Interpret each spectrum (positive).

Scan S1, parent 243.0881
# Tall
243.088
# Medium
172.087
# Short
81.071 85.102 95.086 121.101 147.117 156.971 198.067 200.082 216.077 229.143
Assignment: [M+H]+ of C12H10N4O2, probably lumichrome, Cc1cc2nc3[nH]c(=O)[nH]c(=O)c3nc2cc1C. Likely class: Pteridines and derivatives. (p = 0.76). RT = 13 s.
Structure candidates for C12H10N4O2 [M+H]+, most likely first: 76% lumichrome, Cc1cc2nc3[nH]c(=O)[nH]c(=O)c3nc2cc1C; 24% other
Fragment ions: 243.088: C12H11N4O2+ precursor; 216.077: C11H10N3O2+ loss of HCN; 200.082: C11H10N3O+ loss of HNCO; 198.067: C11H8N3O+ loss of CH3NO; 172.087: C10H10N3+ loss of C2HNO2

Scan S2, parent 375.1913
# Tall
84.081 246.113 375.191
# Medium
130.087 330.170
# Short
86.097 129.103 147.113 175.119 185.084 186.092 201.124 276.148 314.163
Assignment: Best ion formula, uncertain: C20H27N2O5+. (p = 0.58). RT = 22 s.
Fragment ions: 375.191: C20H27N2O5+ precursor; 330.170: C19H24NO4+ loss of CH3NO; 246.113: C14H16NO3+; 201.124: C9H17N2O3+; 186.092: C12H12NO+; 185.084: C12H11NO+•; 147.113: C6H15N2O2+; 130.087: C6H12NO2+; 129.103: C6H13N2O+; 86.097: C5H12N+; 84.081: C5H10N+

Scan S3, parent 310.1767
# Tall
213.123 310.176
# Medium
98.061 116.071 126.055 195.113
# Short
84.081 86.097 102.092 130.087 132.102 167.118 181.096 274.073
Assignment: [M+H]+ of C15H23N3O4; probably Pro-Pro-Pro, O=C(O)C1CCCN1C(=O)C1CCCN1C(=O)C1CCCN1 or a near isomer. Likely class: Polypeptides. (p = 0.75). RT = 27 s.
Structure candidates for C15H23N3O4 [M+H]+, most likely first: 75% Pro-Pro-Pro, O=C(O)C1CCCN1C(=O)C1CCCN1C(=O)C1CCCN1; 25% other
Fragment ions: 310.176: C15H24N3O4+ precursor; 213.123: C10H17N2O3+ loss of C5H7NO; 195.113: C10H15N2O2+; 167.118: C9H15N2O+; 132.102: C6H14NO2+; 126.055: C6H8NO2+; 116.071: C5H10NO2+; 98.061: C5H8NO+; 86.097: C5H12N+; 84.081: C5H10N+

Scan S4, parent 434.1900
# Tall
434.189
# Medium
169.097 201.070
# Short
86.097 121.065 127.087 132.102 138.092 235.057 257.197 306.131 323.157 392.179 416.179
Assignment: Best ion formula, uncertain: C17H32N5O4S2+. (p = 0.53). RT = 29 s.
Fragment ions: 434.189: C17H32N5O4S2+ precursor; 416.179: C17H30N5O3S2+ loss of H2O; 392.179: C15H30N5O3S2+ loss of C2H2O; 323.157: C12H27N4O2S2+; 306.131: C12H24N3O2S2+; 257.197: C12H25N4O2+; 169.097: C8H13N2O2+; 138.092: C8H12NO+; 132.102: C6H14NO2+; 127.087: C6H11N2O+; 121.065: C8H9O+; 86.097: C5H12N+

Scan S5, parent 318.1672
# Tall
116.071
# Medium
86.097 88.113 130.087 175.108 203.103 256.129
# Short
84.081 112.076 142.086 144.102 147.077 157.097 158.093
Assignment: Tentatively Thr-Thr-Pro, CC(O)C(N)C(=O)NC(C(=O)N1CCCC1C(=O)O)C(C)O or a related isomer (C13H23N3O6, [M+H]+). Likely class: Carboxylic acids and derivatives. (p = 0.50). RT = 31 s.
Structure candidates for C13H23N3O6 [M+H]+, most likely first: 21% Thr-Thr-Pro, CC(O)C(N)C(=O)NC(C(=O)N1CCCC1C(=O)O)C(C)O; 79% other
Fragment ions: 256.129: C11H18N3O4+ loss of C2H6O2; 203.103: C8H15N2O4+; 175.108: C7H15N2O3+; 158.093: C6H12N3O2+; 157.097: C7H13N2O2+; 147.077: C5H11N2O3+; 144.102: C7H14NO2+; 142.086: C7H12NO2+; 130.087: C6H12NO2+; 116.071: C5H10NO2+; 112.076: C6H10NO+; 88.113: C5H14N+; 86.097: C5H12N+; 84.081: C5H10N+

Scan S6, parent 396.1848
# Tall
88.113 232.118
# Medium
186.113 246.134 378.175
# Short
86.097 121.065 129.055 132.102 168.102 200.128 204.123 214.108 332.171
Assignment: Best ion formula, uncertain: C16H30NO10+. This scan alone may not settle the call. (p = 0.68). RT = 31 s.
Fragment ions: 378.175: C16H28NO9+ loss of H2O; 332.171: C15H26NO7+ loss of CH2O2 + H2O; 246.134: C11H20NO5+; 232.118: C10H18NO5+; 214.108: C10H16NO4+; 204.123: C9H18NO4+; 200.128: C10H18NO3+; 186.113: C9H16NO3+; 168.102: C9H14NO2+; 132.102: C6H14NO2+; 129.055: C6H9O3+; 121.065: C8H9O+; 88.113: C5H14N+; 86.097: C5H12N+

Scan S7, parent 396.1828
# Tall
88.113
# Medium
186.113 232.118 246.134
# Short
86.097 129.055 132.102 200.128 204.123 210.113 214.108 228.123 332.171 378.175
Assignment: Ranked ion formulas (unconfirmed): C23H26NO5+ (score 0.70, explains 87%); C20H30NO5S+ (score 0.11, explains 93%). Top candidate: [M+H]+ of C23H25NO5. Assuming C23H26NO5+: assigned ions: 246.134 C11H20NO5+, 232.118 C10H18NO5+, 228.123 C11H18NO4+, 214.108 C10H16NO4+, 204.123 C9H18NO4+, 200.128 C10H18NO3+, 186.113 C9H16NO3+, 132.102 C6H14NO2+, 129.055 C6H9O3+, 88.113 C5H14N+, 86.097 C5H12N+. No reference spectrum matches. RT = 32 s

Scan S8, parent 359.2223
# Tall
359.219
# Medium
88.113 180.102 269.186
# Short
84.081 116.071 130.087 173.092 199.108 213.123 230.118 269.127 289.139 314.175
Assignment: Small ions: 130.087 C6H12NO2+, 116.071 C5H10NO2+, 88.113 C5H14N+, 84.081 C5H10N+. Formula: undetermined. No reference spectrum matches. RT = 34 s

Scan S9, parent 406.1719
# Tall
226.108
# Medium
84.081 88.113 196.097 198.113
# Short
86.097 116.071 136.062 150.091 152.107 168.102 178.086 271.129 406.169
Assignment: Best ion formula, uncertain: C17H28NO10+. (p = 0.60). RT = 34 s.
Fragment ions: 406.169: C17H28NO10+ precursor; 226.108: C11H16NO4+; 198.113: C10H16NO3+; 196.097: C10H14NO3+; 152.107: C9H14NO+; 116.071: C5H10NO2+; 88.113: C5H14N+; 84.081: C5H10N+

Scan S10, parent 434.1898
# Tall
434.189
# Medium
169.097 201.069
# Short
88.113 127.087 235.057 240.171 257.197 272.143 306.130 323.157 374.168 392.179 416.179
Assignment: Ion C17H32N5O4S2+, likely [M+H]+ of C17H31N5O4S2; structure open. Likely class: Carboxylic acids and derivatives. (p = 0.85). RT = 35 s.
Fragment ions: 434.189: C17H32N5O4S2+ precursor; 416.179: C17H30N5O3S2+ loss of H2O; 392.179: C15H30N5O3S2+ loss of C2H2O; 374.168: C15H28N5O2S2+ loss of C2H4O2; 323.157: C12H27N4O2S2+; 306.130: C12H24N3O2S2+; 272.143: C12H22N3O2S+; 257.197: C12H25N4O2+; 240.171: C12H22N3O2+; 169.097: C8H13N2O2+; 127.087: C6H11N2O+; 88.113: C5H14N+

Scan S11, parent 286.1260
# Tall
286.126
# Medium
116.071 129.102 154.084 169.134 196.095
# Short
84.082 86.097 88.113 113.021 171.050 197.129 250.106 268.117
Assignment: Ion C11H21NNaO6+, likely [M+Na]+ of C11H21NO6; structure open. (p = 0.81). RT = 38 s.
Fragment ions: 286.126: C11H21NNaO6+ precursor; 268.117: C11H19NNaO5+ loss of H2O; 196.095: C8H15NNaO3+ loss of C3H6O3; 154.084: C6H13NNaO2+; 116.071: C5H10NO2+; 113.021: C3H6NaO3+; 88.113: C5H14N+; 86.097: C5H12N+; 84.082: C5H10N+

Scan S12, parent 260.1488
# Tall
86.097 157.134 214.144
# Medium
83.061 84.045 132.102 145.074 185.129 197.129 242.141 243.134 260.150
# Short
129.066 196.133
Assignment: Best ion formula, uncertain: C12H22NO5+. (p = 0.74). RT = 42 s.
Fragment ions: 260.150: C12H22NO5+ precursor; 214.144: C11H20NO3+ loss of CH2O2; 196.133: C11H18NO2+ loss of CH2O2 + H2O; 132.102: C6H14NO2+; 86.097: C5H12N+; 84.045: C4H6NO+

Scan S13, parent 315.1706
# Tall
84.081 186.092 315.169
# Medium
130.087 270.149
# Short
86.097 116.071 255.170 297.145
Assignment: Precursor loses CH3NO to 270.149. Ranked ion formulas (unconfirmed): C18H23N2O3+ (score 0.70, explains 84%). Top candidate: [M+H]+ of C18H22N2O3. Assuming C18H23N2O3+: peaks explained: 270.149 C17H20NO2+, 186.092 C12H12NO+, 130.087 C6H12NO2+, 86.097 C5H12N+, 84.081 C5H10N+. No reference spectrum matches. RT = 42 s

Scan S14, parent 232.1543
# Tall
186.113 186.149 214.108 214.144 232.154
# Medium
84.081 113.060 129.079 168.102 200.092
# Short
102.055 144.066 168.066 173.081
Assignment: Best ion formula, uncertain: C11H22NO4+. (p = 0.59). RT = 43 s.
Fragment ions: 232.154: C11H22NO4+ precursor; 214.144: C11H20NO3+ loss of H2O; 186.149: C10H20NO2+ loss of CH2O2; 186.113: C9H16NO3+ loss of C2H6O; 173.081: C8H13O4+ loss of C3H9N; 168.102: C9H14NO2+ loss of C2H8O2; 144.066: C6H10NO3+ loss of C5H12O; 113.060: C6H9O2+; 102.055: C4H8NO2+; 84.081: C5H10N+

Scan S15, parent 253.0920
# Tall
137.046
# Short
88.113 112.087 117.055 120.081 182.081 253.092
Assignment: Ion C10H13N4O4+, likely [M+H]+ of C10H12N4O4; structure open. (p = 0.73). RT = 43 s.
Structure candidates for C10H12N4O4 [M+H]+, most likely first: 19% Deoxyinosine, O=c1[nH]cnc2c1ncn2C1CC(O)C(CO)O1; 6% O=c1[nH]cnc2c1ncn2C1OC(CO)CC1O; 75% other
Fragment ions: 253.092: C10H13N4O4+ precursor; 137.046: C5H5N4O+

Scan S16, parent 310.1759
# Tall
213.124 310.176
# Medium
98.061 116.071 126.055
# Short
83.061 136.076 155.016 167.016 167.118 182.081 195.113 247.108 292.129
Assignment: [M+H]+ of C15H23N3O4; probably Pro-Pro-Pro, O=C(O)C1CCCN1C(=O)C1CCCN1C(=O)C1CCCN1 or a near isomer. Likely class: Polypeptides. (p = 0.76). RT = 43 s.
Structure candidates for C15H23N3O4 [M+H]+, most likely first: 76% Pro-Pro-Pro, O=C(O)C1CCCN1C(=O)C1CCCN1C(=O)C1CCCN1; 24% other
Fragment ions: 310.176: C15H24N3O4+ precursor; 247.108: C13H15N2O3+ loss of C2H9NO; 213.124: C10H17N2O3+ loss of C5H7NO; 195.113: C10H15N2O2+; 182.081: C9H12NO3+; 167.118: C9H15N2O+; 136.076: C8H10NO+; 126.055: C6H8NO2+; 116.071: C5H10NO2+; 98.061: C5H8NO+; 83.061: C4H7N2+

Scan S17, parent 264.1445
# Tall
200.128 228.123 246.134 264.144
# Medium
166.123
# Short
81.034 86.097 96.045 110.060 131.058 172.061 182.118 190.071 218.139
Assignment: Tentatively 3,4,5,6-tetrahydroxy-N-(3-methylbutyl)oxane-2-carboxamide, CC(C)CCNC(=O)C1OC(O)C(O)C(O)C1O or a related isomer (C11H21NO6, [M+H]+). Likely class: Organooxygen compounds. (p = 0.56). RT = 45 s.
Structure candidates for C11H21NO6 [M+H]+, most likely first: 56% 3,4,5,6-tetrahydroxy-N-(3-methylbutyl)oxane-2-carboxamide, CC(C)CCNC(=O)C1OC(O)C(O)C(O)C1O; 15% 3,4,5,6-tetrahydroxy-N-pentyloxane-2-carboxamide, CCCCCNC(=O)C1OC(O)C(O)C(O)C1O; 29% other
Fragment ions: 264.144: C11H22NO6+ precursor; 246.134: C11H20NO5+ loss of H2O; 228.123: C11H18NO4+ loss of 2 H2O; 218.139: C10H20NO4+ loss of CH2O2; 200.128: C10H18NO3+ loss of CH2O2 + H2O; 190.071: C7H12NO5+ loss of C4H10O; 182.118: C10H16NO2+ loss of CH6O4; 166.123: C10H16NO+ loss of CH6O5; 96.045: C5H6NO+; 86.097: C5H12N+; 81.034: C5H5O+

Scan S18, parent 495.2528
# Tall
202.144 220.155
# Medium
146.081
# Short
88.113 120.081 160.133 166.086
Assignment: Ranked ion formulas (unconfirmed): C25H39N2O6S+ (score 0.64, explains 100%). Assuming C25H39N2O6S+: peaks explained: 220.155 C10H22NO4+, 202.144 C10H20NO3+, 146.081 C6H12NO3+. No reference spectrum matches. RT = 46 s

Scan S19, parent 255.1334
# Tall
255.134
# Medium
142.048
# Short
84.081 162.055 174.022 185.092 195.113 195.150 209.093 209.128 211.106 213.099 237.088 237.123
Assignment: Precursor loses H2O to 237.123, CH2O2 to 209.128, C2H6O to 209.093, C2H4O2 to 195.113. Small ions: 84.081 C5H10N+. Formula: undetermined. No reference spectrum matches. RT = 48 s

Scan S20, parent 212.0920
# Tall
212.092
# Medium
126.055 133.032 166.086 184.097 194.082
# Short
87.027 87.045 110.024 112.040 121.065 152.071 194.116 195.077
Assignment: Ion C10H14NO4+, likely [M+H]+ of C10H13NO4; structure open. (p = 0.89). RT = 48 s.
Fragment ions: 212.092: C10H14NO4+ precursor; 194.082: C10H12NO3+ loss of H2O; 184.097: C9H14NO3+ loss of CO; 166.086: C9H12NO2+ loss of CH2O2; 152.071: C8H10NO2+ loss of C2H4O2; 126.055: C6H8NO2+ loss of C4H6O2; 121.065: C8H9O+ loss of C2H5NO3; 112.040: C5H6NO2+; 110.024: C5H4NO2+; 87.045: C4H7O2+

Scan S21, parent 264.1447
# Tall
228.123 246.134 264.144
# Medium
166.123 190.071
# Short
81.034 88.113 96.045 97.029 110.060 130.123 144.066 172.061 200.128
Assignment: Tentatively 3,4,5,6-tetrahydroxy-N-(3-methylbutyl)oxane-2-carboxamide, CC(C)CCNC(=O)C1OC(O)C(O)C(O)C1O or a related isomer (C11H21NO6, [M+H]+). Likely class: Organooxygen compounds. (p = 0.58). RT = 51 s.
Structure candidates for C11H21NO6 [M+H]+, most likely first: 58% 3,4,5,6-tetrahydroxy-N-(3-methylbutyl)oxane-2-carboxamide, CC(C)CCNC(=O)C1OC(O)C(O)C(O)C1O; 15% 3,4,5,6-tetrahydroxy-N-pentyloxane-2-carboxamide, CCCCCNC(=O)C1OC(O)C(O)C(O)C1O; 27% other
Fragment ions: 264.144: C11H22NO6+ precursor; 246.134: C11H20NO5+ loss of H2O; 228.123: C11H18NO4+ loss of 2 H2O; 200.128: C10H18NO3+ loss of CH2O2 + H2O; 190.071: C7H12NO5+ loss of C4H10O; 166.123: C10H16NO+ loss of CH6O5; 130.123: C7H16NO+; 110.060: C6H8NO+; 81.034: C5H5O+

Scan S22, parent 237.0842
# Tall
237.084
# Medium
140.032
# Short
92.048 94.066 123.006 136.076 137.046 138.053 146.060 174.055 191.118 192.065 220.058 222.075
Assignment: Best ion formula, uncertain: C9H14N2NaO4+. (p = 0.59). RT = 51 s.
Structure candidates for C9H14N2O4 [M+Na]+, most likely first: 12% NC(=O)CCC(=O)N1CCCC1C(=O)O (in silico); 88% other
Fragment ions: 237.084: C9H14N2NaO4+ precursor; 220.058: C9H11NNaO4+ loss of NH3; 146.060: C9H8NO+ loss of H6NNaO3; 140.032: C4H7NNaO3+ loss of C5H7NO; 138.053: C5H9NNaO2+ loss of C4H5NO2; 136.076: C8H10NO+; 92.048: C4H7NNa+

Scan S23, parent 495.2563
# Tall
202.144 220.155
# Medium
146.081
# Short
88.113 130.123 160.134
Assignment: Small ions: 146.081 C6H12NO3+. Ranked ion formulas (unconfirmed): C21H39N2O11+ (score 0.28, explains 100%); C22H43N2O6S2+ (score 0.08, explains 100%). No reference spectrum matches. RT = 51 s

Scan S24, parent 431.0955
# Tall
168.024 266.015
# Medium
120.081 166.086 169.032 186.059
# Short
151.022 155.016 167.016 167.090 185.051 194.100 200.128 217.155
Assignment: Small ions: 120.081 C8H10N+. Formula: undetermined. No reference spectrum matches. RT = 51 s

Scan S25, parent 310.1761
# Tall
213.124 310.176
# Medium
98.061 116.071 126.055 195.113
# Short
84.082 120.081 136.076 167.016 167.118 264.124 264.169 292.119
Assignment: [M+H]+ of C15H23N3O4; probably Pro-Pro-Pro, O=C(O)C1CCCN1C(=O)C1CCCN1C(=O)C1CCCN1 or a near isomer. Likely class: Polypeptides. (p = 0.75). RT = 52 s.
Structure candidates for C15H23N3O4 [M+H]+, most likely first: 75% Pro-Pro-Pro, O=C(O)C1CCCN1C(=O)C1CCCN1C(=O)C1CCCN1; 25% other
Fragment ions: 310.176: C15H24N3O4+ precursor; 264.124: C14H18NO4+ loss of CH6N2; 213.124: C10H17N2O3+ loss of C5H7NO; 195.113: C10H15N2O2+; 167.118: C9H15N2O+; 126.055: C6H8NO2+; 120.081: C8H10N+; 116.071: C5H10NO2+; 98.061: C5H8NO+; 84.082: C5H10N+

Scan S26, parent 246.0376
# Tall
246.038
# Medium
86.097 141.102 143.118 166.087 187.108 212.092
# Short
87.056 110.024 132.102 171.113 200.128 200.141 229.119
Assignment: The ion is C10H9NNaO5+. Another ion of the same compound would help confirm this. Some main peaks are unassigned, so the spectrum may be mixed. RT = 52 s

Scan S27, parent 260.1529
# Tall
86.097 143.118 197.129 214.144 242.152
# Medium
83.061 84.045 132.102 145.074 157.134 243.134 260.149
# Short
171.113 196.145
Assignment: Small ions: 86.097 C5H12N+, 84.045 C4H6NO+, 83.061 C4H7N2+. Formula: undetermined. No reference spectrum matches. RT = 53 s

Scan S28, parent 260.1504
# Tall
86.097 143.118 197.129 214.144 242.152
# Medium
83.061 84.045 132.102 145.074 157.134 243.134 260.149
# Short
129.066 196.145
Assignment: Ion C12H22NO5+, likely [M+H]+ of C12H21NO5; structure open. Some main peaks are unassigned, so the spectrum may be mixed. RT = 53 s

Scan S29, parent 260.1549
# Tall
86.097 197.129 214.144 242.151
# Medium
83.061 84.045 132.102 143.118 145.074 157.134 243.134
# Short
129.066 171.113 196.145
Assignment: Small ions: 143.118 C7H15N2O+, 86.097 C5H12N+, 84.045 C4H6NO+, 83.061 C4H7N2+. Formula: undetermined. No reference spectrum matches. RT = 54 s

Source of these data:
Source: Mus musculus
MS platform: Q Exactive
Preparation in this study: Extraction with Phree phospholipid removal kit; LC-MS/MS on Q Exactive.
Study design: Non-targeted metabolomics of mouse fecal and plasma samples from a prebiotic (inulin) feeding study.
Material: feces
Treatment: inulin prebiotic
Extract: Phree phospholipid removal kit
Title: Plasma and Fecal Samples
